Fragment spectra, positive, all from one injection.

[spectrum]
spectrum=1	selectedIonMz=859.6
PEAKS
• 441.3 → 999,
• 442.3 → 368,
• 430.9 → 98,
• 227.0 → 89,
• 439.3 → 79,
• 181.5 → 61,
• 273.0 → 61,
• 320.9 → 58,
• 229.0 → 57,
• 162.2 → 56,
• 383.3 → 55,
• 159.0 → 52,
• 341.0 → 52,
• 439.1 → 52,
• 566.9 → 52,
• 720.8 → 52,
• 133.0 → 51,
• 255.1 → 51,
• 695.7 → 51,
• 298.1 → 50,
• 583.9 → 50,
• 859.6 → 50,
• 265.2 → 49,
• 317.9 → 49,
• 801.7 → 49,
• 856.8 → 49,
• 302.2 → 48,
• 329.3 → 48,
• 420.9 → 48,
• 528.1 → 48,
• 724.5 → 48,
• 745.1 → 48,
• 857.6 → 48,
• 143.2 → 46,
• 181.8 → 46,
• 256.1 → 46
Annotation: Ion formula C52H84NaO8+; adduct and structure open. A better scan would help confirm this. RT = 19.0 min

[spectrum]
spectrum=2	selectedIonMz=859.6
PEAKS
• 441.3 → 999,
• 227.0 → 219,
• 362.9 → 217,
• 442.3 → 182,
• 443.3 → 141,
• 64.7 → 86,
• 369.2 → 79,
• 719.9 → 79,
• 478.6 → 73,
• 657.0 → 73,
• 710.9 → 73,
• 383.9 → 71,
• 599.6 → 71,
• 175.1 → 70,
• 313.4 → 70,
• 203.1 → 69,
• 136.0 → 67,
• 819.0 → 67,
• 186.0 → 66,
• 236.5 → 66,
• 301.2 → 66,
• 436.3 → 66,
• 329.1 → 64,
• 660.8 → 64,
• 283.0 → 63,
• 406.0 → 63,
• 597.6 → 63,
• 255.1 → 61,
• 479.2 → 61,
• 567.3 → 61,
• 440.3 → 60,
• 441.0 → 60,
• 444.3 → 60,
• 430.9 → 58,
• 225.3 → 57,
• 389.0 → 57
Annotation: Ion formula C52H84NaO8+; adduct and structure open. A better scan would help confirm this. RT = 18.9 min

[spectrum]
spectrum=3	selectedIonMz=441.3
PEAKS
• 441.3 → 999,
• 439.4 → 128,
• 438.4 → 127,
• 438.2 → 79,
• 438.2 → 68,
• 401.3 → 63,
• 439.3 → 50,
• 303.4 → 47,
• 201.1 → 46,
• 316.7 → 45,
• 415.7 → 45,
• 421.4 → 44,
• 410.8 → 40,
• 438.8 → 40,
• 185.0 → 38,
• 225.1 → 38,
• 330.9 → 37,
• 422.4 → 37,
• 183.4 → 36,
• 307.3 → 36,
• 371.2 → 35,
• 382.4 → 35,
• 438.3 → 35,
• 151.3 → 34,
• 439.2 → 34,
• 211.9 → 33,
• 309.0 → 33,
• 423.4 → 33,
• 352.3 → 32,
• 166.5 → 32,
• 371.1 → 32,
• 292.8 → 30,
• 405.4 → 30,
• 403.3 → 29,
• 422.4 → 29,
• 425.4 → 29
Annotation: Best ion formula, uncertain: C26H42NaO4+. The call may need more than this one scan. RT = 18.7 min

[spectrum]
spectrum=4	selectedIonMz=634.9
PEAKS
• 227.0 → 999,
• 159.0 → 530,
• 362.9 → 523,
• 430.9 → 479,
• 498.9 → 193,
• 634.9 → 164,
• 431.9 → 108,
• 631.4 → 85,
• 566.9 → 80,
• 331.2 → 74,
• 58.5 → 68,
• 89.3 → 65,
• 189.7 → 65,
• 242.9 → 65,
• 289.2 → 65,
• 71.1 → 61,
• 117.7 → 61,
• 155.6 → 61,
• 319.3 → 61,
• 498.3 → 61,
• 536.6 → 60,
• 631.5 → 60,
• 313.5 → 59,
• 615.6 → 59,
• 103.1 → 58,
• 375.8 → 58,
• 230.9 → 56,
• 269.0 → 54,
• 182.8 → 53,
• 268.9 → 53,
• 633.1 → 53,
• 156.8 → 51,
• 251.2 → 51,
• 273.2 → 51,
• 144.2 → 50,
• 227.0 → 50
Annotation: Reads as inorganic or metal-containing ion. A better scan would help confirm this. RT = 20.0 min

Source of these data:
Instrument: maXis
Study design: Microbial isolates (bacteria, fungi, cyanobacteria) were cultured from a Peltigera hymenina lichen on different agar media and extracted for LC-MS/MS. The data were co-networked with lichen scrape spectra to assign molecules to producer microbes.
Run type: blank
Study: Lichen isolates
MassIVE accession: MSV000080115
